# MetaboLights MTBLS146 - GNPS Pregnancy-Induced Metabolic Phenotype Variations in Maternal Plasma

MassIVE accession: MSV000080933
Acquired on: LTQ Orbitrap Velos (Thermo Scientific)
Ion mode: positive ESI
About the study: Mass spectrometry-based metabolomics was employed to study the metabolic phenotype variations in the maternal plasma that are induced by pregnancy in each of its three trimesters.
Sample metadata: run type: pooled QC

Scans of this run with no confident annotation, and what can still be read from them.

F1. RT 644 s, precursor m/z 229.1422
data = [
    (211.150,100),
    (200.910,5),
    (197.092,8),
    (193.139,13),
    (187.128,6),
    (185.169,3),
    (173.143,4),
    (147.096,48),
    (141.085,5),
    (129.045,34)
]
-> Tentative composition C12H21O4+. A better scan would help confirm this. Some main peaks are unassigned, so the spectrum may be mixed.

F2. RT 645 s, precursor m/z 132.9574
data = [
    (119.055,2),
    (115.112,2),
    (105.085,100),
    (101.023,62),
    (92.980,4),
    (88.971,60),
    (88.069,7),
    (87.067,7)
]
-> Reads as inorganic or metal-containing ion. A better scan would help confirm this. (p = 0.74)

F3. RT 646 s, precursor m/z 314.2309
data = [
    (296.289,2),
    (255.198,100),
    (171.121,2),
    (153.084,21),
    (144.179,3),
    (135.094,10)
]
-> Tentative composition C17H32NO4+. A better scan would help confirm this. Some main peaks are unassigned, so the spectrum may be mixed.

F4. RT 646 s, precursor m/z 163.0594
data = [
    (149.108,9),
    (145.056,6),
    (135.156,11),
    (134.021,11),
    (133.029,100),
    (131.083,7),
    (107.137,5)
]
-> Tentative composition C6H11O5+. A better scan would help confirm this. Some main peaks are unassigned, so the spectrum may be mixed.

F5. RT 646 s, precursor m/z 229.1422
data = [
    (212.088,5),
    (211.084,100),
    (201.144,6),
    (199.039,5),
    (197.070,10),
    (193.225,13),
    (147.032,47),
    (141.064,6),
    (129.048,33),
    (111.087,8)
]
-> Tentative composition C12H21O4+. A better scan would help confirm this. Some main peaks are unassigned, so the spectrum may be mixed.

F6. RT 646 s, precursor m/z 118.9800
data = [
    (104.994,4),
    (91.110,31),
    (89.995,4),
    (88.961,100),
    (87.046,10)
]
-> Reads as inorganic or metal-containing ion. A better scan would help confirm this. (p = 0.78)

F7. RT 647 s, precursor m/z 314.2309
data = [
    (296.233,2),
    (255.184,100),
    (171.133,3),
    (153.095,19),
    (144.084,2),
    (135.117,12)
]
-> Tentative composition C17H32NO4+. A better scan would help confirm this. (p = 0.69).
Fragment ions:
- m/z 135.117 C10H15+

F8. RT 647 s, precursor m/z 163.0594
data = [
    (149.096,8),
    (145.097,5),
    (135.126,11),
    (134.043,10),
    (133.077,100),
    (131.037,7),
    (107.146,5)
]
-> Tentative composition C6H11O5+. A better scan would help confirm this. Some main peaks are unassigned, so the spectrum may be mixed.
